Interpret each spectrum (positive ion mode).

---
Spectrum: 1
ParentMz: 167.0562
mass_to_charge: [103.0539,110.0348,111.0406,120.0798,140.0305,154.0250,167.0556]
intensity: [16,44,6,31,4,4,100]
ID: [M+H]+ of C6H6N4O2, probably 1-Methylxanthine, Cn1c(=O)[nH]c2nc[nH]c2c1=O. RT = 0.7 min

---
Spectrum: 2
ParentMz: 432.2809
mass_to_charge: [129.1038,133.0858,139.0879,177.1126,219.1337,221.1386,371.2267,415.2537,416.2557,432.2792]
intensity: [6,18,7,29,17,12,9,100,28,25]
assignment: [null,"C6H13O3+ from *CCOCCOCCO",null,"C8H17O4+ from *CCOCCOCCOCCO",null,"C10H21O5+ from *CCOCCOCCOCCOCCO","C16H35O9+ from *OCCOCCOCCOCCOCCOCCOCCOCCO","C18H39O10+ (NH3 lost)",null,"C18H42NO10+ precursor"]
ID: [M+NH4]+ of C18H38O10, probably Nonaethylene glycol, OCCOCCOCCOCCOCCOCCOCCOCCOCCO. Likely class: Organooxygen compounds. RT = 3.4 min.
Structure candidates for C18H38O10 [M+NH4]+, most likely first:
Nonaethylene glycol, OCCOCCOCCOCCOCCOCCOCCOCCOCCO, p=82%
not listed, p=18%

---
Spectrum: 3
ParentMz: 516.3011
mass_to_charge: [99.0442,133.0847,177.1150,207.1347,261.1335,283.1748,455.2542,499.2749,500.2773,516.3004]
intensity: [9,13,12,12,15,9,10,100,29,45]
assignment: ["C5H7O2+","C6H13O3+","C11H15NO+•",null,"C12H21O6+","C12H27O7+",null,"C22H43O12+ (NH3 lost)",null,"C22H46NO12+ precursor"]
ID: Ion C22H46NO12+, likely [M+NH4]+ of C22H42O12; structure open. RT = 3.4 min.
Structure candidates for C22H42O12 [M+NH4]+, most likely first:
OCCOCCOCCOCCOC1COC2C(OCCOCCOCCOCCO)COC12, p=46%
O=C(CCCCC(=O)OCCOCCOCCOCCO)OCCOCCOCCOCCO, p=7%
not listed, p=47%

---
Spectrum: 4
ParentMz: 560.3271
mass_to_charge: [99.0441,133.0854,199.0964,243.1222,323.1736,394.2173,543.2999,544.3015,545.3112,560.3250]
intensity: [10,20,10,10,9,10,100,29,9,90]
assignment: ["C5H7O2+","C6H13O3+","C10H15O4+","C12H19O5+",null,null,"C24H47O13+ (NH3 lost)",null,null,"C24H50NO13+ precursor"]
ID: Tentative composition C24H50NO13+. RT = 3.5 min.
Structure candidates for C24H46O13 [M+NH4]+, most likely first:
OCCOCCOCCOCCOCCOC1COC2C(OCCOCCOCCOCCO)COC12 (in silico), p=9%
OCCOCCOCCOCCOCCOC=COC=COCCOCCOCCOCCOCCO (in silico), p=4%
O=C(O)CCCCC(=O)OCCOCCOCCOCCOCCOCCOCCOCCOCCO, p=3%
not listed, p=84%

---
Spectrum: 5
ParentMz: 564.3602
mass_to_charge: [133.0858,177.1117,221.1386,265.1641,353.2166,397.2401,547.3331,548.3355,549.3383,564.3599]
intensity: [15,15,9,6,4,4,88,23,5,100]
assignment: ["C6H13O3+ from *CCOCCOCCO","C8H17O4+ from *CCOCCOCCOCCO","C10H21O5+ from *CCOCCOCCOCCOCCO","C12H25O6+ from *CCOCCOCCOCCOCCOCCO",null,null,"C24H51O13+ (NH3 lost)",null,null,"C24H54NO13+ precursor"]
ID: [M+NH4]+ of C24H50O13, probably dodecaethylene glycol, OCCOCCOCCOCCOCCOCCOCCOCCOCCOCCOCCOCCO. Likely class: Organooxygen compounds. RT = 3.6 min.
Structure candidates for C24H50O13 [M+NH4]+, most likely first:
dodecaethylene glycol, OCCOCCOCCOCCOCCOCCOCCOCCOCCOCCOCCOCCO, p=81%
not listed, p=19%

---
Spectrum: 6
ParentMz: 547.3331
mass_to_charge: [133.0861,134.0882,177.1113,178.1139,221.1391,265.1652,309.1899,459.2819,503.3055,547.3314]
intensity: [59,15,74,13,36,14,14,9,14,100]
assignment: ["C6H13O3+",null,"C8H17O4+",null,null,"C12H25O6+","C14H29O7+",null,"C22H47O12+ (C2H4O lost)","C24H51O13+ precursor"]
ID: [M+H]+ of C24H50O13; best candidate, uncertain: dodecaethylene glycol, OCCOCCOCCOCCOCCOCCOCCOCCOCCOCCOCCOCCO. Likely class: Organooxygen compounds. RT = 3.6 min.
Structure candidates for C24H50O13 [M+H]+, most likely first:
dodecaethylene glycol, OCCOCCOCCOCCOCCOCCOCCOCCOCCOCCOCCOCCO, p=68%
not listed, p=32%

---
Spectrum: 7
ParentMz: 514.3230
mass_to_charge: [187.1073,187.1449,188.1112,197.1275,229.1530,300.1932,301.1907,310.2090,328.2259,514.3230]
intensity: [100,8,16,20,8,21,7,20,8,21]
assignment: ["C8H15N2O3+",null,null,"C10H17N2O2+",null,null,null,null,"C21H30NO2+","C24H44N5O7+ precursor"]
ID: Ion C24H44N5O7+, likely [M+H]+ of C24H43N5O7; structure open. RT = 3.6 min

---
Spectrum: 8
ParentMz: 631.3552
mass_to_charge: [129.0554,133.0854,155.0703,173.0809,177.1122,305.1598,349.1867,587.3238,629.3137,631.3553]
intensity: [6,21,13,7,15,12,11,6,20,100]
assignment: [null,"C6H13O3+","C8H11O3+","C8H13O4+","C8H17O4+","C14H25O7+","C16H29O8+","C26H51O14+ (C2H4O lost)",null,"C28H55O15+ precursor"]
ID: Tentative composition C28H55O15+. RT = 3.7 min

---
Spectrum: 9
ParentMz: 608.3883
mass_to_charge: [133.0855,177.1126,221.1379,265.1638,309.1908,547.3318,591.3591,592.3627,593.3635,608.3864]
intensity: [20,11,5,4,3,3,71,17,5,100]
assignment: ["C6H13O3+ from *CCOCCOCCO","C8H17O4+ from *CCOCCOCCOCCO","C10H21O5+ from *CCOCCOCCOCCOCCO","C12H25O6+ from *CCOCCOCCOCCOCCOCCO",null,null,"C26H55O14+ (NH3 lost)",null,null,"C26H58NO14+ precursor"]
ID: [M+NH4]+ of C26H54O14, probably HO-PEG13-OH, OCCOCCOCCOCCOCCOCCOCCOCCOCCOCCOCCOCCOCCO. Likely class: Organooxygen compounds. RT = 3.7 min.
Structure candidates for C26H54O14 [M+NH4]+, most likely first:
HO-PEG13-OH, OCCOCCOCCOCCOCCOCCOCCOCCOCCOCCOCCOCCOCCO, p=84%
not listed, p=16%

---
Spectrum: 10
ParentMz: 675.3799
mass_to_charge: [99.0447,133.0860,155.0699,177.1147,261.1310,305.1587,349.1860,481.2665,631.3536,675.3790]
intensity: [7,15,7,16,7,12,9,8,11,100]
assignment: ["C5H7O2+","C6H13O3+","C8H11O3+",null,null,"C14H25O7+","C16H29O8+",null,"C28H55O15+ (C2H4O lost)","C30H59O16+ precursor"]
ID: The ion is C30H59O16+. This ion alone may not settle the call. RT = 3.7 min

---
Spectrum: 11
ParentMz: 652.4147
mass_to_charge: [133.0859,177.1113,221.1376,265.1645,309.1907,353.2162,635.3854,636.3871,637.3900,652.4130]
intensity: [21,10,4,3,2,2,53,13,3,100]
assignment: ["C6H13O3+ from *CCOCCOCCO","C8H17O4+ from *CCOCCOCCOCCO","C10H21O5+ from *CCOCCOCCOCCOCCO","C12H25O6+ from *CCOCCOCCOCCOCCOCCO",null,null,"C28H59O15+ (NH3 lost)",null,null,"C28H62NO15+ precursor"]
ID: [M+NH4]+ of C28H58O15, probably HO-PEG14-OH, OCCOCCOCCOCCOCCOCCOCCOCCOCCOCCOCCOCCOCCOCCO. Likely class: Organooxygen compounds. RT = 3.7 min.
Structure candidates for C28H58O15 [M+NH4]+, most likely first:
HO-PEG14-OH, OCCOCCOCCOCCOCCOCCOCCOCCOCCOCCOCCOCCOCCOCCO, p=82%
not listed, p=18%

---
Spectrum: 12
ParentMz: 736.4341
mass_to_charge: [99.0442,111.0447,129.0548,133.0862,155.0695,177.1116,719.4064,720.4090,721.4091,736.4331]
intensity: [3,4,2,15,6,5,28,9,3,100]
assignment: ["C5H7O2+","C6H7O2+","C6H9O3+","C6H13O3+","C8H11O3+","C8H17O4+","C32H63O17+ (NH3 lost)",null,null,"C32H66NO17+ precursor"]
ID: Tentative composition C32H66NO17+. RT = 3.8 min

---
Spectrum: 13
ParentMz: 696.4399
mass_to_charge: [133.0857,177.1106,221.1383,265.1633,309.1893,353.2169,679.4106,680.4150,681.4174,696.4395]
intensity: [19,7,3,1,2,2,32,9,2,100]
assignment: ["C6H13O3+",null,"C10H21O5+",null,"C14H29O7+","C16H33O8+","C30H63O16+ (NH3 lost)",null,null,"C30H66NO16+ precursor"]
ID: Tentatively HO-PEG15-OH, OCCOCCOCCOCCOCCOCCOCCOCCOCCOCCOCCOCCOCCOCCOCCO or a related isomer (C30H62O16, [M+NH4]+). A better scan would help confirm this. RT = 3.8 min.
Structure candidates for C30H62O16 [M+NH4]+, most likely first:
HO-PEG15-OH, OCCOCCOCCOCCOCCOCCOCCOCCOCCOCCOCCOCCOCCOCCOCCO, p=28%
not listed, p=72%

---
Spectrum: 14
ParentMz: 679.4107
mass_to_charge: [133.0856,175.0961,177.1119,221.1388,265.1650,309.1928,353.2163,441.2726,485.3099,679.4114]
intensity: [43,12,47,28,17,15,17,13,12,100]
assignment: ["C6H13O3+","C8H15O4+","C8H17O4+","C10H21O5+","C12H25O6+",null,"C16H33O8+",null,null,"C30H63O16+ precursor"]
ID: [M+H]+ of C30H62O16; best candidate, uncertain: HO-PEG15-OH, OCCOCCOCCOCCOCCOCCOCCOCCOCCOCCOCCOCCOCCOCCOCCO. Likely class: Organooxygen compounds. RT = 3.8 min.
Structure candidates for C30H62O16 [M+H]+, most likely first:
HO-PEG15-OH, OCCOCCOCCOCCOCCOCCOCCOCCOCCOCCOCCOCCOCCOCCOCCO, p=55%
not listed, p=45%

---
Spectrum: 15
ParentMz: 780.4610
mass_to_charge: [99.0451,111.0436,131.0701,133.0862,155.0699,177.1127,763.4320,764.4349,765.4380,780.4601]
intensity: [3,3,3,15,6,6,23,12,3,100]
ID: Mass differences fit NH3 to 763.4320. Fragments with one fitting formula: 155.0699 C8H11O3+, 133.0862 C6H13O3+, 131.0701 C6H11O3+. Often a marker: 133.0862 (polyethylene glycol unit); isomers are possible. RT = 3.8 min

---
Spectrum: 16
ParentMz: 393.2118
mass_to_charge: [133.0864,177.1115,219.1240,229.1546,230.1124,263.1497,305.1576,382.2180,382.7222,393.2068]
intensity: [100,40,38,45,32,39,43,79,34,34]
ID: Fragments with one fitting formula: 133.0864 C6H13O3+. Often a marker: 133.0864 (polyethylene glycol unit); isomers are possible. RT = 3.8 min

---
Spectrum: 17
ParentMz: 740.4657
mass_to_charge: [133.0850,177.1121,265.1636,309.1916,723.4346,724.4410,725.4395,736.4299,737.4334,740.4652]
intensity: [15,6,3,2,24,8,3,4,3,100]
assignment: ["C6H13O3+","C8H17O4+","C12H25O6+","C14H29O7+","C32H67O17+ (NH3 lost)",null,null,null,null,"C32H70NO17+ precursor"]
ID: [M+NH4]+ of C32H66O17; best candidate, uncertain: HO-PEG16-OH, OCCOCCOCCOCCOCCOCCOCCOCCOCCOCCOCCOCCOCCOCCOCCOCCO. Likely class: Organooxygen compounds. RT = 3.9 min.
Structure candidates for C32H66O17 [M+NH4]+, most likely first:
HO-PEG16-OH, OCCOCCOCCOCCOCCOCCOCCOCCOCCOCCOCCOCCOCCOCCOCCOCCO, p=53%
not listed, p=47%

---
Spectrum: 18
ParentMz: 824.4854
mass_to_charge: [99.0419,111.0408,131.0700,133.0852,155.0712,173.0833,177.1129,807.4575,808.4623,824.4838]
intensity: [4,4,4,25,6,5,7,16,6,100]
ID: Mass differences fit NH3 to 807.4575. Fragments with one fitting formula: 131.0700 C6H11O3+. RT = 3.9 min

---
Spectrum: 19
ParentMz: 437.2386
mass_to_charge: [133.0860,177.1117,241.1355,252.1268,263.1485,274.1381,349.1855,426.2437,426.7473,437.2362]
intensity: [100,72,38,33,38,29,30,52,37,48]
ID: Fragments with one fitting formula: 133.0860 C6H13O3+. Often a marker: 133.0860 (polyethylene glycol unit); isomers are possible. RT = 3.9 min

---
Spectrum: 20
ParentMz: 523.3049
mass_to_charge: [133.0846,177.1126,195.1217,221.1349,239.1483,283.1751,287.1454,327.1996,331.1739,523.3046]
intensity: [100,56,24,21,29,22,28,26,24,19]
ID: No confident match or formula. RT = 3.9 min

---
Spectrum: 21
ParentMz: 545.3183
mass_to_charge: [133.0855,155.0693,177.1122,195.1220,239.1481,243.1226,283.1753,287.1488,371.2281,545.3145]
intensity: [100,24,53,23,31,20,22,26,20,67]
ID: Not annotated. RT = 3.9 min

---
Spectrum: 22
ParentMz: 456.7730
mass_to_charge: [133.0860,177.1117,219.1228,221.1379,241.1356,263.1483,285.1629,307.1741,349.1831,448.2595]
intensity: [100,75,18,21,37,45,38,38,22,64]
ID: Fragments with one fitting formula: 133.0860 C6H13O3+. Often a marker: 133.0860 (polyethylene glycol unit); isomers are possible. RT = 3.9 min

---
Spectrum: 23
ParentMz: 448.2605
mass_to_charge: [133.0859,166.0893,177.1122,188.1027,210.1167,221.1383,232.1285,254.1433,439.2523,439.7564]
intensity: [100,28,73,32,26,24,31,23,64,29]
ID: Fragments with one fitting formula: 133.0859 C6H13O3+. Often a marker: 133.0859 (polyethylene glycol unit); isomers are possible. RT = 4.0 min

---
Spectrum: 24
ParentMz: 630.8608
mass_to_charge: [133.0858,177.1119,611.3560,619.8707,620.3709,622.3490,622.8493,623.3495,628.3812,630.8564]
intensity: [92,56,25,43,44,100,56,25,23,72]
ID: Fragments with one fitting formula: 133.0858 C6H13O3+. Often a marker: 133.0858 (polyethylene glycol unit); isomers are possible. RT = 4.0 min

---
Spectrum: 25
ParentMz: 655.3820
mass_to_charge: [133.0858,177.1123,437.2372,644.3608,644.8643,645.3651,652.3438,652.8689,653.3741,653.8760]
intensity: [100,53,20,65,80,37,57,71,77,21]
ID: Fragments with one fitting formula: 133.0858 C6H13O3+. Often a marker: 133.0858 (polyethylene glycol unit); isomers are possible. RT = 4.0 min

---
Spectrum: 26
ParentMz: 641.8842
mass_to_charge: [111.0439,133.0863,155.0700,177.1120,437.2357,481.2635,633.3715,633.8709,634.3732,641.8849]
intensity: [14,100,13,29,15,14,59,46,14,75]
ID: Fragments with one fitting formula: 155.0700 C8H11O3+, 133.0863 C6H13O3+, 111.0439 C6H7O2+. Often a marker: 133.0863 (polyethylene glycol unit); isomers are possible. RT = 4.0 min

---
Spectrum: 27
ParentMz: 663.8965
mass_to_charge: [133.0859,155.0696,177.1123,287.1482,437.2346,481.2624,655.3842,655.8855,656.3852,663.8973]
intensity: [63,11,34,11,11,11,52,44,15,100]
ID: Fragments with one fitting formula: 133.0859 C6H13O3+. Often a marker: 133.0859 (polyethylene glycol unit); isomers are possible. RT = 4.0 min

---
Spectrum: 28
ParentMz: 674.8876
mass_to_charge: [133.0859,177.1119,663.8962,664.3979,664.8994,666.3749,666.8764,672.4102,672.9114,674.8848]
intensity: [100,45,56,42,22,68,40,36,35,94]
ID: Fragments with one fitting formula: 133.0859 C6H13O3+. Often a marker: 133.0859 (polyethylene glycol unit); isomers are possible. RT = 4.1 min

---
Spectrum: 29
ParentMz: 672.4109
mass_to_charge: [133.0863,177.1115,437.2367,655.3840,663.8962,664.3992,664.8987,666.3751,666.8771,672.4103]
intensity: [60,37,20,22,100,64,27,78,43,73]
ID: Mass differences fit NH3 to 655.3840. Fragments with one fitting formula: 133.0863 C6H13O3+. Often a marker: 133.0863 (polyethylene glycol unit); isomers are possible. RT = 4.1 min

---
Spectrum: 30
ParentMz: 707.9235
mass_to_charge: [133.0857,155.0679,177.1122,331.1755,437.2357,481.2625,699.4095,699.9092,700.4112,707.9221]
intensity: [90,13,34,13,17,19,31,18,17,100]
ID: Fragments with one fitting formula: 133.0857 C6H13O3+. Often a marker: 133.0857 (polyethylene glycol unit); isomers are possible. RT = 4.1 min

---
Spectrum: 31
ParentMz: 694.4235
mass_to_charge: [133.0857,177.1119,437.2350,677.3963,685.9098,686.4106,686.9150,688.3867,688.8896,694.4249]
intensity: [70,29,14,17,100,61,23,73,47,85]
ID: Mass differences fit NH3 to 677.3963. Fragments with one fitting formula: 133.0857 C6H13O3+. Often a marker: 133.0857 (polyethylene glycol unit); isomers are possible. RT = 4.1 min

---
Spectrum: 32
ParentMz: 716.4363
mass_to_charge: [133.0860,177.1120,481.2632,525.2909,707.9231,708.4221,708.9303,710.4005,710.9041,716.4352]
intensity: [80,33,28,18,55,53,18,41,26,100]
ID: Fragments with one fitting formula: 133.0860 C6H13O3+. Often a marker: 133.0860 (polyethylene glycol unit); isomers are possible. RT = 4.1 min

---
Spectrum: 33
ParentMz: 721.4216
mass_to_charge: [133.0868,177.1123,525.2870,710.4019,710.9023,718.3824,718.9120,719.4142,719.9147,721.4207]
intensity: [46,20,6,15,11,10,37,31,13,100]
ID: No confident match or formula. RT = 4.1 min

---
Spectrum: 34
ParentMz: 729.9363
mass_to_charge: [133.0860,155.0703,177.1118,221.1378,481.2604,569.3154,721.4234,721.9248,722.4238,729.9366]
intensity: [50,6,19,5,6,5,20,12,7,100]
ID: Fragments with one fitting formula: 155.0703 C8H11O3+, 133.0860 C6H13O3+. Often a marker: 133.0860 (polyethylene glycol unit); isomers are possible. RT = 4.1 min

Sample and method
Sample origin: Homo sapiens
Mass spectrometer: maXis
Study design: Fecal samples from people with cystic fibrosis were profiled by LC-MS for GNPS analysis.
Clinical group: cystic fibrosis
Material: feces
Dataset: CF Fecal study
Tags: cystic fibrosis, fecal
